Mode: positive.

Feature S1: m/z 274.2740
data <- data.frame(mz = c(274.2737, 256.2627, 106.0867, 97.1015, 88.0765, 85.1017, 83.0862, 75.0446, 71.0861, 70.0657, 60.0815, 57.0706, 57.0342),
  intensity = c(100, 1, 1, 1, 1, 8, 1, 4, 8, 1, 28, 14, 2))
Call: Tentatively (3-decoxy-2-hydroxypropyl)-trimethylazanium, CCCCCCCCCCOCC(O)C[N+](C)(C)C or a related isomer (C16H36NO2, [M]+). Estimated probability 0.54. It comes off at 7.2 min.
Possible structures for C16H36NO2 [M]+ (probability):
  (3-decoxy-2-hydroxypropyl)-trimethylazanium, CCCCCCCCCCOCC(O)C[N+](C)(C)C 0.54
  other 0.46

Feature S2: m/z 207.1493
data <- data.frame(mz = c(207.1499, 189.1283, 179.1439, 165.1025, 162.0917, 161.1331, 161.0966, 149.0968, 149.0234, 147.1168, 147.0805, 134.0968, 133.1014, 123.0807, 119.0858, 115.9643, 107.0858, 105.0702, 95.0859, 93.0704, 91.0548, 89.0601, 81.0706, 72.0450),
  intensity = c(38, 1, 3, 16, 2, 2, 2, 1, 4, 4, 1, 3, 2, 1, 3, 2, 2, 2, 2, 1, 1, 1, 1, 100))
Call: Likely Isoproturon, CC(C)c1ccc(NC(=O)N(C)C)cc1 (C12H18N2O, [M+H]+). Estimated probability 0.87. It comes off at 7.2 min.
Possible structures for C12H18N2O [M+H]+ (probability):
  Isoproturon, CC(C)c1ccc(NC(=O)N(C)C)cc1 0.87
  other 0.13

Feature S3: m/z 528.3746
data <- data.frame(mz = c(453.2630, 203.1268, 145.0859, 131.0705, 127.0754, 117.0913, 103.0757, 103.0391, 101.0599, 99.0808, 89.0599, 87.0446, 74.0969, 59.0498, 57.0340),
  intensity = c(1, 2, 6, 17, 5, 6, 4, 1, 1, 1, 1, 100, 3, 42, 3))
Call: Likely formula C25H50O10 ([M+NH4]+, ion C25H54NO10+). Estimated probability 0.86. It comes off at 7.2 min.

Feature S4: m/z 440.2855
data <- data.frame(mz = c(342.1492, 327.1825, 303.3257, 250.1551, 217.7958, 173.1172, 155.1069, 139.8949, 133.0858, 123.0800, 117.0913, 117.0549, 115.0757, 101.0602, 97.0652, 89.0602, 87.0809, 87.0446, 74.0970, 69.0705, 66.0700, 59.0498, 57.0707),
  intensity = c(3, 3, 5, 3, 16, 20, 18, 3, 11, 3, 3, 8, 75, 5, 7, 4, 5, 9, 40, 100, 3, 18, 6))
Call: Best ion formula, uncertain: C20H42NO9+. Estimated probability 0.51. It comes off at 7.2 min.

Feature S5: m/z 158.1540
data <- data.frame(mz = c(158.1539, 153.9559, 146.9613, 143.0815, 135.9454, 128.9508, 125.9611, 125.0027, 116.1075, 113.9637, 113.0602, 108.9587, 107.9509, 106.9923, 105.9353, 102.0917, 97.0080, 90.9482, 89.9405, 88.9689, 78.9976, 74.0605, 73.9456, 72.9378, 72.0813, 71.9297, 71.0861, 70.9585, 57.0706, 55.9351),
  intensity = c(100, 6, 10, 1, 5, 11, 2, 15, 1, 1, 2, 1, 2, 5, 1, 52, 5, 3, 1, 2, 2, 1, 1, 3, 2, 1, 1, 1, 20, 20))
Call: Likely formula C9H19NO ([M+H]+, ion C9H20NO+). Estimated probability 0.88. It comes off at 7.3 min.
Possible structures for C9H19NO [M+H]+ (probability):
  3-methyl-N-(2-methylpropyl)butanamide, CC(C)CNC(=O)CC(C)C 0.06
  N-(2-methylpropyl)pentanamide, CCCCC(=O)NCC(C)C 0.06
  N,N-dibutylformamide, CCCCN(C=O)CCCC 0.05
  other 0.83

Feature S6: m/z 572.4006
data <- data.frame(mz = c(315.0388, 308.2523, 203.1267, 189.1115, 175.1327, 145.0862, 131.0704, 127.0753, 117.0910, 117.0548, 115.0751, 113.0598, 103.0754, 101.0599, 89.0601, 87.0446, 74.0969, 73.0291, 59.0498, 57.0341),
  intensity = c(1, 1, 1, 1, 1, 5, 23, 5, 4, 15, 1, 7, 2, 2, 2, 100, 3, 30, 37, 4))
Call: Likely formula C27H54O11 ([M+NH4]+, ion C27H58NO11+). Estimated probability 0.74. It comes off at 7.3 min.
Possible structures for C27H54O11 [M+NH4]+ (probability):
  CCCCCCCOCCOCCOCCOCCOCCOCCOCCOCCOCCC(=O)OC 0.05
  CC(O)COC(C)COC(C)COC(C)C(=O)OC(C)COC(C)COC(C)COC(C)COC(C)CO 0.04
  CCCCCCOCCOCCOCCOCCOCCOCCOCCOCCOCCC(=O)OCC 0.03
  CC(O)COC(C)COC(C)COC(C)COC(C)COC(C)COC(C)COC(C)COCCC(=O)O 0.03
  other 0.85

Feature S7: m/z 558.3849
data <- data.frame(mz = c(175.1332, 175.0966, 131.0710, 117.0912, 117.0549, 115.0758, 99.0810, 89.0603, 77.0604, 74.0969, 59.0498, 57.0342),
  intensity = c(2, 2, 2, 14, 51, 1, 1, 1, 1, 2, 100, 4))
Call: Likely formula C26H52O11 ([M+NH4]+, ion C26H56NO11+). Estimated probability 0.86. It comes off at 7.3 min.
Possible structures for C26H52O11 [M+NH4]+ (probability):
  CC(O)COC(C)COC(C)COC(C)COC(C)COC(C)COC(C)COC(C)COCC(=O)O (in silico) 0.11
  CC(CO)OCC(C)OCC(C)OCC(C)OCC(C)OCC(C)OCC(C)OCC(C)OCC(=O)O (in silico) 0.03
  other 0.86

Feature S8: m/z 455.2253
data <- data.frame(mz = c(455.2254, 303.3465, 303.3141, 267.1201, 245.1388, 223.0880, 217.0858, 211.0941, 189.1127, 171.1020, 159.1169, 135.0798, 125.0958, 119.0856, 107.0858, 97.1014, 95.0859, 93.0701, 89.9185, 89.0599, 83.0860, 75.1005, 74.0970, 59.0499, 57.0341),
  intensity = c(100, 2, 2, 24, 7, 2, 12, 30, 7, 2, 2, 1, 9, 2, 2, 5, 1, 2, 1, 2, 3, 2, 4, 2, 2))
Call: Best ion formula, uncertain: C21H36NaO9+. It comes off at 7.3 min.

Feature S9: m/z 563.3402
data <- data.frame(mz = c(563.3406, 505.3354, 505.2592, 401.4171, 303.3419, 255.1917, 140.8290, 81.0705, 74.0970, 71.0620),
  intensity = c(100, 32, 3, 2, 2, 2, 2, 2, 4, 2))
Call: Likely formula C26H52O11 ([M+Na]+, ion C26H52NaO11+). This ion alone may not settle the call. Estimated probability 0.80. It comes off at 7.3 min.

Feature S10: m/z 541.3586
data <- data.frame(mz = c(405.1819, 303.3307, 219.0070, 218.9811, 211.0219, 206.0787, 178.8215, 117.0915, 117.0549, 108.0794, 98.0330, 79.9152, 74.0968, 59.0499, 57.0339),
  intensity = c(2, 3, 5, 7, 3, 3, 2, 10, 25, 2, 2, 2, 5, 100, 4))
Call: Best ion formula, uncertain: C26H53O11+. This ion alone may not settle the call. Estimated probability 0.85. It comes off at 7.3 min.

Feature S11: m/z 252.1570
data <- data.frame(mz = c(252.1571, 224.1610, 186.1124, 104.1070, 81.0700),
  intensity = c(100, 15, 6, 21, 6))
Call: Likely formula C12H23NO3 ([M+Na]+, ion C12H23NNaO3+). This ion alone may not settle the call. Estimated probability 0.89. It comes off at 7.3 min.

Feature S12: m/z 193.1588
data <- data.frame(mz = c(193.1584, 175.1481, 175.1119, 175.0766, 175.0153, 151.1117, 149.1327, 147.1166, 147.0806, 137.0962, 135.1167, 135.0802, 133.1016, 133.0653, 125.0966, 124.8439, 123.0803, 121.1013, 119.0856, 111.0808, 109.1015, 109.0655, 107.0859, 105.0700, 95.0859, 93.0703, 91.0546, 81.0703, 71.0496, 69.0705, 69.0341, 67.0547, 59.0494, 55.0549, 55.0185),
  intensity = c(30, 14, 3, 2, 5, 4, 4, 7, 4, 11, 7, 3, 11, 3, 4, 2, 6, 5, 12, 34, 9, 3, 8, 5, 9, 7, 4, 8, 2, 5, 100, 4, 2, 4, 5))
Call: Likely formula C13H20O ([M+H]+, ion C13H21O+). Estimated probability 0.80. It comes off at 7.4 min.
Possible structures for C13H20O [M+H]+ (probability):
  1-[(1R)-2,6,6-trimethylcyclohex-2-en-1-yl]but-2-en-1-one, CC=CC(=O)C1C(C)=CCCC1(C)C 0.31
  6,10-dimethylundeca-3,5,10-trien-2-one, C=C(C)CCCC(C)=CC=CC(C)=O 0.10
  other 0.59

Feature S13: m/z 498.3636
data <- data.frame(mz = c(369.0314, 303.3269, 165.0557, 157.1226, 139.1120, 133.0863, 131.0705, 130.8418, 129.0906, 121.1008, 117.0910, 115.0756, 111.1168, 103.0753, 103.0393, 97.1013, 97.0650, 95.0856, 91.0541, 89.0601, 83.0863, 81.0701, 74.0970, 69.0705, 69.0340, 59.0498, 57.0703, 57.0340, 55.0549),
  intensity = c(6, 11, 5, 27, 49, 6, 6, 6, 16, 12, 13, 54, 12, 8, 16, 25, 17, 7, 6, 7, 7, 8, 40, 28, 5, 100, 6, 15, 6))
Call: Ion formula C24H52NO9+; adduct and structure open. A better scan would help confirm this. Estimated probability 0.93. It comes off at 7.4 min.

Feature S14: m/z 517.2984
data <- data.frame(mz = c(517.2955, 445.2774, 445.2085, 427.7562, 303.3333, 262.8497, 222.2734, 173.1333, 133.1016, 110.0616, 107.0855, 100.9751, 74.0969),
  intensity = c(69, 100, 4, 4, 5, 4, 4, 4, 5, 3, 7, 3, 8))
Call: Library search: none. Formula: undetermined. Fragments with one fitting formula: 133.1016 C10H13+, 107.0855 C8H11+, 74.0969 C4H12N+. It comes off at 7.4 min.

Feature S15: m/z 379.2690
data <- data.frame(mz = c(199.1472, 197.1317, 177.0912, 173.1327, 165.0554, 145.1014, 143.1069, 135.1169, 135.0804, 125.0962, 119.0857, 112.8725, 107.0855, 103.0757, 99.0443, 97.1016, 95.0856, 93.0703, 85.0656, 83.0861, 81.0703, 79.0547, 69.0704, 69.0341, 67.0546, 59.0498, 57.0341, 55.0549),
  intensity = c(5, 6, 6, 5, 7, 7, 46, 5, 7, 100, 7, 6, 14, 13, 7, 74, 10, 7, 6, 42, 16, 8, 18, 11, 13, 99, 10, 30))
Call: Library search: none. Formula: undetermined. Fragments with one fitting formula: 143.1069 C8H15O2+, 125.0962 C8H13O+, 97.1016 C7H13+. It comes off at 7.4 min.

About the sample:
Source given for the study: environmental samples
Mass spectrometer: Q Exactive HF
Preparation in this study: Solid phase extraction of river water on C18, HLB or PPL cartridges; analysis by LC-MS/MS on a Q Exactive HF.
Material: river water dissolved organic matter
Extract: PPL solid phase extraction
Title: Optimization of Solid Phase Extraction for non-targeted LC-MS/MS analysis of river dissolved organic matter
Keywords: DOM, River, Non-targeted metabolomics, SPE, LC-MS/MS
